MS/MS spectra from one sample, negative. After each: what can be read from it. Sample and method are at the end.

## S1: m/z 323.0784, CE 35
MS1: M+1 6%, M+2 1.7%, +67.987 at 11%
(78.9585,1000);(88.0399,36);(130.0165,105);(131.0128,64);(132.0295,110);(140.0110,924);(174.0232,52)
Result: Ranked ion formulas (unconfirmed): C7H21N2O8P2-, score 0.13. Observed at 0.7 min.

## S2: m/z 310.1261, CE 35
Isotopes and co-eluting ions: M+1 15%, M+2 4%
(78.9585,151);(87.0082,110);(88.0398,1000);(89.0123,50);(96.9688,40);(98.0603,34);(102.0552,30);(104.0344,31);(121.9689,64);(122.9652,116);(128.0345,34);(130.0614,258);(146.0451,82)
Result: Mass differences fit C6H12O6 to 130.0614. Ranked ion formulas (unconfirmed): C10H20N3O8-, score 0.35. Observed at 0.8 min.

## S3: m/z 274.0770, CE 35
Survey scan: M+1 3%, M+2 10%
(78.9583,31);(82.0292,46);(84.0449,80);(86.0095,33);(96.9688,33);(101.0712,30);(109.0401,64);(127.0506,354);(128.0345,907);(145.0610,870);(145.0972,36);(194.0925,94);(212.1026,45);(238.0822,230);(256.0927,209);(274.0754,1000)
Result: Unassigned. Observed at 0.8 min.

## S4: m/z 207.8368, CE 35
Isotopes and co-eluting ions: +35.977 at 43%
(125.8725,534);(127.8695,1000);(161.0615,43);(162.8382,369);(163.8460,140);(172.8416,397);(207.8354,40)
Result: Reads as inorganic or metal-containing ion. Observed at 1.0 min.

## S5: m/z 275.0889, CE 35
(102.0555,40) C4H8NO2- loss of C6H7NO5;(115.0029,1000) C4H3O4- loss of C6H12N2O3;(128.0346,134) C5H6NO3- loss of C5H9NO4;(146.0451,99) C5H8NO4- loss of C5H7NO3;(159.0098,828)
Result: Tentatively .gamma.-Glutamyl-L-glutamic Acid, NC(CCC(=O)NC(CCC(=O)O)C(=O)O)C(=O)O (C10H16N2O7, [M-H]-). Class: Carboxylic acids and derivatives. The spectrum may be mixed. Observed at 1.1 min.
Possible structures for C10H16N2O7 [M-H]- (probability): .gamma.-Glutamyl-L-glutamic Acid, NC(CCC(=O)NC(CCC(=O)O)C(=O)O)C(=O)O, p=70%; Glu-glu, NC(CCC(=O)O)C(=O)NC(CCC(=O)O)C(=O)O, p=21%; none of these, p=9%

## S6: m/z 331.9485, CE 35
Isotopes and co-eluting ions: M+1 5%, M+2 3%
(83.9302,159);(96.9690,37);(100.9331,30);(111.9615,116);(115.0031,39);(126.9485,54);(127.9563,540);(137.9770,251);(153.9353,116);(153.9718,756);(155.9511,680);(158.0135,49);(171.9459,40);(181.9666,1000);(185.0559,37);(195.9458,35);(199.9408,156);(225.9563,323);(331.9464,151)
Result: Reads as inorganic or metal-containing ion. Observed at 1.2 min.

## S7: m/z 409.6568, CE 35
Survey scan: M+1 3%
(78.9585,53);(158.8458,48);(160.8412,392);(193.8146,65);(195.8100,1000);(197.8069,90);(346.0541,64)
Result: Reads as inorganic or metal-containing ion. Observed at 1.8 min.

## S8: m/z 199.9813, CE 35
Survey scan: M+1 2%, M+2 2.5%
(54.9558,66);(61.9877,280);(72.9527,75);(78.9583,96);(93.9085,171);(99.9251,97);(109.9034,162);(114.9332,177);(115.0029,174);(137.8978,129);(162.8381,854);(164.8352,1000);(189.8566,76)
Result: Reads as inorganic or metal-containing ion. Observed at 2.5 min.

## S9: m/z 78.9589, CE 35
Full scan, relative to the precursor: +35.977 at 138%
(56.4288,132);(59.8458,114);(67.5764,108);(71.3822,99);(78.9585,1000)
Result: Composition O3P-; not identified further. Possibly formed in the source. Observed at 2.5 min.

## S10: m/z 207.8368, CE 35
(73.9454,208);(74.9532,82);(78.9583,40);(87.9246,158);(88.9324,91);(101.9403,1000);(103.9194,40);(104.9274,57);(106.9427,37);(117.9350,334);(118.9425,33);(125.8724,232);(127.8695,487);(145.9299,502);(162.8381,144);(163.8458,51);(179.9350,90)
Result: Reads as inorganic or metal-containing ion. The spectrum may be mixed. Observed at 2.6 min.

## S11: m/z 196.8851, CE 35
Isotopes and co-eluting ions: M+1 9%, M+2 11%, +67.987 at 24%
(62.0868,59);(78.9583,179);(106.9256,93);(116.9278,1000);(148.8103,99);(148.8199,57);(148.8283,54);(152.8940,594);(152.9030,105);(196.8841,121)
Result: Reads as inorganic or metal-containing ion. Observed at 3.2 min.

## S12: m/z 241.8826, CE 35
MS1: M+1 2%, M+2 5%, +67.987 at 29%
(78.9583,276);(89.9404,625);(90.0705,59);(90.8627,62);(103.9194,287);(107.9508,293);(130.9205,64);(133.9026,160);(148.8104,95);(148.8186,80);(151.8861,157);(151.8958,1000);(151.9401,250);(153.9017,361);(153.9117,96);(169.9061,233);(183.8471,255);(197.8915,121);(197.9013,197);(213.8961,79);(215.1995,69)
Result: Reads as inorganic or metal-containing ion. Observed at 3.8 min.

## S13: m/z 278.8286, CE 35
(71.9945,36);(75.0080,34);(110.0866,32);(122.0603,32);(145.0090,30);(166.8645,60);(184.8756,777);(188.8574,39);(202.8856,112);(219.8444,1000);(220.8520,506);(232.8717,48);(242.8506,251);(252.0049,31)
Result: Reads as inorganic or metal-containing ion. Observed at 3.9 min.

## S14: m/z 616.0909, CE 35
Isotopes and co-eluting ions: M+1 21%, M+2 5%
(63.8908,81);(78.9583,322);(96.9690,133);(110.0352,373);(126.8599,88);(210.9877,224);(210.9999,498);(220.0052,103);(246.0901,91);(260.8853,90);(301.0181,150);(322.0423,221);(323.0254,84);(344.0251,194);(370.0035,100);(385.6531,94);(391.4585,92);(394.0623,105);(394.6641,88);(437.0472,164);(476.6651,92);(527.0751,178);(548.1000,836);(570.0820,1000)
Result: Mass differences fit CH2O2 to 570.0820. Observed at 4.4 min.

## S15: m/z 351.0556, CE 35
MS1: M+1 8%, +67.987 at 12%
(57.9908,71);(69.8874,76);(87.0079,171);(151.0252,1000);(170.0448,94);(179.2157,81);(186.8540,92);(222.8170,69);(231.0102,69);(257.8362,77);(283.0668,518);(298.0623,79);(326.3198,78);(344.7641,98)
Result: Unknown. Observed at 4.5 min.

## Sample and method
Species: Homo sapiens
Mass spectrometer: Thermo Fusion Tribrid Orbitrap
Sample metadata: treatment: before FMT-AID; material: colon biopsy; clinical group: ulcerative colitis; chromatography: Reversed phase; ACQUITY UPLC CSH C18 (100 x 1 mm, 1.7 um); sample source: Biopsy; factor: Pre-FMT
Dataset: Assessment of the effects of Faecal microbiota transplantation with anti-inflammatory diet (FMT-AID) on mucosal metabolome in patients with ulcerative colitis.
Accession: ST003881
